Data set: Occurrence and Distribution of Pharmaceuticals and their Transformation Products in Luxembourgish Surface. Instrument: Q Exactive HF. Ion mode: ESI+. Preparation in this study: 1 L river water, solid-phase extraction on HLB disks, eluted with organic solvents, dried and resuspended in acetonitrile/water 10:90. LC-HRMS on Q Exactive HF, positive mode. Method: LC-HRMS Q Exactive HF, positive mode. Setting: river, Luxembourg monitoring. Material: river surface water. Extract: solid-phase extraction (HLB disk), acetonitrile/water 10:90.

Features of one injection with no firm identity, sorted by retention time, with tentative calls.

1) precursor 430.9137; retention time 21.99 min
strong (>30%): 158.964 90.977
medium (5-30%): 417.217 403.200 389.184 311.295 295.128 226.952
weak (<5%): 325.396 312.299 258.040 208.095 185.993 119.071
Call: Reads as salt cluster ion (C6H6O12Na7+). Estimated probability 0.84.

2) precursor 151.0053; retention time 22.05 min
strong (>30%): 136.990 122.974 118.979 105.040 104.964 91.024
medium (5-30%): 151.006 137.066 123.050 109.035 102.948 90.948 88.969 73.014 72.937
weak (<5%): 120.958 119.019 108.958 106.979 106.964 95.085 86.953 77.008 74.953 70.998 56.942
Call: Reads as iron adduct ion (FeC3H11O3+). Estimated probability 0.97.

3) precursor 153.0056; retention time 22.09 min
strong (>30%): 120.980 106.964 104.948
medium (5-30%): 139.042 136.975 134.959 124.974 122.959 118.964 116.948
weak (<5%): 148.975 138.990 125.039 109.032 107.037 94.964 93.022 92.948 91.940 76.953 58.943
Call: Likely inorganic or metal-containing ion. Estimated probability 0.80.

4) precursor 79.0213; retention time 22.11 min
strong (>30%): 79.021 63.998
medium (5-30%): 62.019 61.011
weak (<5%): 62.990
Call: C2H6OS, seen as [M+H]+; assigned to Dimethyl sulfoxide, C[S+](C)[O-]. Estimated probability 0.90.
Peaks: 79.021: C2H7OS+ precursor; 61.011: C2H5S+ (H2O lost)
Possible structures for C2H6OS [M+H]+ (probability): 90% Dimethyl sulfoxide, C[S+](C)[O-]; 10% not listed

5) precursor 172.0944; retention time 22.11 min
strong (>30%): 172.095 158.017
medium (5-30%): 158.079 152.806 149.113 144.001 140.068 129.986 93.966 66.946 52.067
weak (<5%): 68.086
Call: Reads as magnesium adduct ion (MgC7H16O3+). Estimated probability 0.76.

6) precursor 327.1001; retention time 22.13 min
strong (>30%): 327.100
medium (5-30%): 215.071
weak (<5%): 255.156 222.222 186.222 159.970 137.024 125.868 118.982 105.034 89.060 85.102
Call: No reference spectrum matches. Ranked ion formulas (unconfirmed): C14H19N2O5S+, score 0.11. Fragments with one fitting formula: 89.060 C4H9O2+, 85.102 C6H13+. Commonly read as 89.060 (polyethylene glycol unit), though other structures fit.

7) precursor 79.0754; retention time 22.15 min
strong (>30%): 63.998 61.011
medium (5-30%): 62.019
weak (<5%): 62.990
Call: Best ion formula, uncertain: C3H11O2+. Another ion of the same compound would help confirm this.

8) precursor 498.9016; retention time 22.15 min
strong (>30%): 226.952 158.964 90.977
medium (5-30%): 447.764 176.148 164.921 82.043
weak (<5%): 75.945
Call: Reads as salt cluster ion (C7H3O10F6Na6+). Estimated probability 0.96.
